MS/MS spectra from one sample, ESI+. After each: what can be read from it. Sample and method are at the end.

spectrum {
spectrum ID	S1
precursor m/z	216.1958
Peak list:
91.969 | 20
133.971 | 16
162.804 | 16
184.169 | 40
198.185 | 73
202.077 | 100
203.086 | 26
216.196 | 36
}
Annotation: Mass differences fit H2O to 198.185, CH4O to 184.169. Ion formula C12H26NO2+; adduct and structure open. Some main peaks are unassigned, so the spectrum may be mixed. It comes off at 29.2 min. Energy setting: 21.

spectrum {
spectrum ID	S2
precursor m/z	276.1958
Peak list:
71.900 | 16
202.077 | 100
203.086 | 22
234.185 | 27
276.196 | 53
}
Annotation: Mass differences fit C2H2O to 234.185. Best ion formula, uncertain: C17H26NO2+. Another ion of the same compound would help confirm this. Some main peaks are unassigned, so the spectrum may be mixed. It comes off at 29.2 min. Energy setting: 21.

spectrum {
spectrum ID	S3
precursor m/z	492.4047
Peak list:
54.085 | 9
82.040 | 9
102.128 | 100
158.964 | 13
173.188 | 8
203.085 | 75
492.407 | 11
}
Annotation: Likely CCCCCCNC(=O)CCC(C)C1CCC2C3C(O)CC4CC(O)CCC4(C)C3CC(O)C12C or a close isomer (C30H53NO4, [M+H]+). It comes off at 29.2 min. Energy setting: 21.
Possible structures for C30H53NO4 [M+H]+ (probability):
  CCCCCCNC(=O)CCC(C)C1CCC2C3C(O)CC4CC(O)CCC4(C)C3CC(O)C12C, p=0.25
  CCCCCCNC(=O)CCC(C)C1CCC2C3C(O)C(O)C4CC(O)CCC4(C)C3CCC12C (in silico), p=0.07
  other, p=0.68

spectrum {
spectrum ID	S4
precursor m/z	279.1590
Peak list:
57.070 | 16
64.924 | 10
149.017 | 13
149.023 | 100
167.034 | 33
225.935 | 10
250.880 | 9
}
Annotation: Tentatively MEHP, CCCCC(CC)COC(=O)c1ccccc1C(=O)O (C16H22O4, [M+H]+). Likely class: Benzene and substituted derivatives. It comes off at 29.2 min. Energy setting: 21.
Possible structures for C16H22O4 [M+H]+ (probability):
  MEHP, CCCCC(CC)COC(=O)c1ccccc1C(=O)O, p=0.65
  Octyl hydrogen phthalate, CCCCCCCCOC(=O)c1ccccc1C(=O)O, p=0.04
  other, p=0.31

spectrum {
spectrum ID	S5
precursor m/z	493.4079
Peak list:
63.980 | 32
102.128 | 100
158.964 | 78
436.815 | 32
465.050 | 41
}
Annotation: Best ion formula, uncertain: C30H54NO4+. What was isolated is the M+1 isotope of that ion. It comes off at 29.2 min. Energy setting: 21.

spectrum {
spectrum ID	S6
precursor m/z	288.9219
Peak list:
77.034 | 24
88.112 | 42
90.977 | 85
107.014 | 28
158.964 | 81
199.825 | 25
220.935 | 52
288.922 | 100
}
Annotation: Likely inorganic or metal-containing ion. It comes off at 29.2 min. Energy setting: 21.

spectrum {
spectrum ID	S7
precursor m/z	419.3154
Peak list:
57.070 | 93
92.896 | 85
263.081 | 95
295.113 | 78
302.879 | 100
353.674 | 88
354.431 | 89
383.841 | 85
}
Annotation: Best ion formula, uncertain: C26H43O4+. A better scan would help confirm this. Some main peaks are unassigned, so the spectrum may be mixed. It comes off at 29.2 min. Energy setting: 21.

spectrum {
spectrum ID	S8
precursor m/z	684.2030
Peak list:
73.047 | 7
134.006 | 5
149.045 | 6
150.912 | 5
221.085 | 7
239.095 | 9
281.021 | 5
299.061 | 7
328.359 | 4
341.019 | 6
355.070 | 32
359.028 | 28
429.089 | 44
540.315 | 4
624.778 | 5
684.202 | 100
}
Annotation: Likely siloxane background ion. It comes off at 29.2 min. Energy setting: 21.

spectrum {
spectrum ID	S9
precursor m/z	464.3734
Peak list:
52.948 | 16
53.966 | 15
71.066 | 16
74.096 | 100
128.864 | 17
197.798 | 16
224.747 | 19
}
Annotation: Best ion formula, uncertain: C28H50NO4+. It comes off at 29.2 min. Energy setting: 21.

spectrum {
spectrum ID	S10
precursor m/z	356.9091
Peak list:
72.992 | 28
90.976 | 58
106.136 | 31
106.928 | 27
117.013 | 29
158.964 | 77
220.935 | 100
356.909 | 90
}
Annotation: Likely inorganic or metal-containing ion. It comes off at 29.2 min. Energy setting: 21.

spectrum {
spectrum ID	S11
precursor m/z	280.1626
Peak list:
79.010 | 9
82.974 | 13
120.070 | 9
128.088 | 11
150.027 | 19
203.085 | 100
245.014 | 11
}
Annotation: Best ion formula, uncertain: C16H23O4+. What was isolated is the M+1 isotope of that ion. It comes off at 29.2 min. Energy setting: 21.

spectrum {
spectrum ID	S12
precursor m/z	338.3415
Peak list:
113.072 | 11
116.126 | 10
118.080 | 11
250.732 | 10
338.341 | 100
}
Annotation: Best ion formula, uncertain: C22H44NO+. A better scan would help confirm this. It comes off at 29.2 min. Energy setting: 21.

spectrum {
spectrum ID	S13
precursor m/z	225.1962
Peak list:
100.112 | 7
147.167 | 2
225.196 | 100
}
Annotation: Ion formula C13H25N2O+; adduct and structure open. A better scan would help confirm this. It comes off at 29.2 min. Energy setting: 21.
Possible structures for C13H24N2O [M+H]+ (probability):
  Dicyclohexylurea, O=C(NC1CCCCC1)NC1CCCCC1, p=0.29
  other, p=0.71

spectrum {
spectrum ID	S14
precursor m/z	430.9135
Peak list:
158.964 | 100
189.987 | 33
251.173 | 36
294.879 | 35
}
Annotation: Likely inorganic or metal-containing ion. The spectrum may be mixed. It comes off at 29.2 min. Energy setting: 21.

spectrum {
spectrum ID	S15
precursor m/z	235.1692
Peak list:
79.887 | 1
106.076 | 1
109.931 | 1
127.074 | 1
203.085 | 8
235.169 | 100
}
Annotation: Best ion formula, uncertain: C15H23O2+. It comes off at 29.2 min. Energy setting: 21.

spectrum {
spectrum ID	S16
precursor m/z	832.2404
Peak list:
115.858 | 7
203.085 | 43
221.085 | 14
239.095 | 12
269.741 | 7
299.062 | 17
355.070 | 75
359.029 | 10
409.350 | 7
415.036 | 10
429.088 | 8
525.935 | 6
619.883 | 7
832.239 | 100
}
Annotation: Likely siloxane background ion. It comes off at 29.2 min. Energy setting: 21.

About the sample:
Organism: Homo sapiens; human cytomegalovirus
Instrument: Thermo Orbitrap Exploris 240
Study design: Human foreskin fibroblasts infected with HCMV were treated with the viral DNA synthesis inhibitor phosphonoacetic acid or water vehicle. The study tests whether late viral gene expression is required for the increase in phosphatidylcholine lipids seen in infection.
Preparation in this study: Cells scraped in cold 50% methanol, two chloroform extractions, dried under nitrogen, resuspended in chloroform:methanol:isopropanol 1:1:1. Reversed-phase Kinetex C18 LC, Orbitrap Exploris 240, positive mode.
Sample: method: positive mode, reversed phase C18; time: 72 hours post infection; treatment: HCMV infection with vehicle (water); strain: primary human foreskin fibroblasts (HFF); material: cultured primary fibroblast cells
Title: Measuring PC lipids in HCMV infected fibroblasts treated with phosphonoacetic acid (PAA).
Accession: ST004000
